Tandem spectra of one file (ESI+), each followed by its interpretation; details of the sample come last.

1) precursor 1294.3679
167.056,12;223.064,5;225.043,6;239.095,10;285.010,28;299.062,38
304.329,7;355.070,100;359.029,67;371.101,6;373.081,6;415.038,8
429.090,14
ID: Reads as siloxane background ion. RT = 453 s

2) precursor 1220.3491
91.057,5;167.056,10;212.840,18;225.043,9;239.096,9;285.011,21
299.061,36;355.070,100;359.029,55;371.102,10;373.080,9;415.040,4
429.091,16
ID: Reads as siloxane background ion. RT = 453 s

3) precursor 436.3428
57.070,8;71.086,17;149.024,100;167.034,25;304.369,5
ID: Likely formula C26H42O4 ([M+NH4]+, ion C26H46NO4+). RT = 453 s.
Peaks:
- m/z 167.034 C8H7O4+
- m/z 149.024 C8H5O3+
- m/z 71.086 C5H11+
- m/z 57.070 C4H9+
Ranked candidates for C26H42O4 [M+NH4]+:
- Dinonyl phthalate, CCCCCCCCCOC(=O)c1ccccc1C(=O)OCCCCCCCCC, p=0.11
- Octyl decyl phthalate, CCCCCCCCCCOC(=O)c1ccccc1C(=O)OCCCCCCCC, p=0.05
- 1-O-heptyl 2-O-undecyl benzene-1,2-dicarboxylate, CCCCCCCCCCCOC(=O)c1ccccc1C(=O)OCCCCCCC, p=0.04
- bis(2-ethylheptyl) benzene-1,2-dicarboxylate, CCCCCC(CC)COC(=O)c1ccccc1C(=O)OCC(CC)CCCCC, p=0.03
- something else, p=0.77

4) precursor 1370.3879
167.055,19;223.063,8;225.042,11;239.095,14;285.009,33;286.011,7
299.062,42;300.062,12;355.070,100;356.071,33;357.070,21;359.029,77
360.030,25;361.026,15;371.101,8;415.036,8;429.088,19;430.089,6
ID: Reads as siloxane background ion. RT = 453 s

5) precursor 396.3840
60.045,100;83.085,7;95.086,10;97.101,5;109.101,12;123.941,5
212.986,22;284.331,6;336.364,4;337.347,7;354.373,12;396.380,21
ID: Best ion formula, uncertain: C25H50NO2+. RT = 454 s.
Peaks:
- m/z 396.380 C25H50NO2+ (precursor)
- m/z 354.373 C23H48NO+ (loss of C2H2O)
- m/z 337.347 C23H45O+ (loss of C2H5NO)
- m/z 336.364 C23H46N+ (loss of C2H4O2)
- m/z 284.331 C19H42N+ (loss of C6H8O2)
- m/z 109.101 C8H13+
- m/z 97.101 C7H13+
- m/z 95.086 C7H11+
- m/z 83.085 C6H11+
- m/z 60.045 C2H6NO+

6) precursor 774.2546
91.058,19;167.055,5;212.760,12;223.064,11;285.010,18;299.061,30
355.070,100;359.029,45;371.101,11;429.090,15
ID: Reads as siloxane background ion. RT = 454 s

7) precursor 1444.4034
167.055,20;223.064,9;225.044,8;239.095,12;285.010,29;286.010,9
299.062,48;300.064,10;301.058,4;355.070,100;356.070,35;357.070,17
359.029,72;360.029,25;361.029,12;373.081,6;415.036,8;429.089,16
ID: Reads as siloxane background ion. RT = 454 s

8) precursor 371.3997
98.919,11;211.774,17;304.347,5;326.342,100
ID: Best ion formula, uncertain: C23H51N2O+. RT = 455 s.
Peaks:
- m/z 326.342 C21H44NO+ (loss of C2H7N)

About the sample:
Species: Komagataella phaffii
MS platform: Q Exactive HF
Study design: Lipidomics of the yeast Komagataella phaffii was used as a benchmark material to validate lipid class quantification. Six replicate data-dependent runs were acquired with two-dimensional HILIC and reverse-phase LC-MS/MS in positive ion mode. There are no experimental groups to compare.
Material: yeast cells lipid extract
Method: 2D HILIC-RP LC-MS/MS, positive mode, Q Exactive HF, data-dependent
Dataset: Komagataella phaffii lipids 2D RP HILIC
Repository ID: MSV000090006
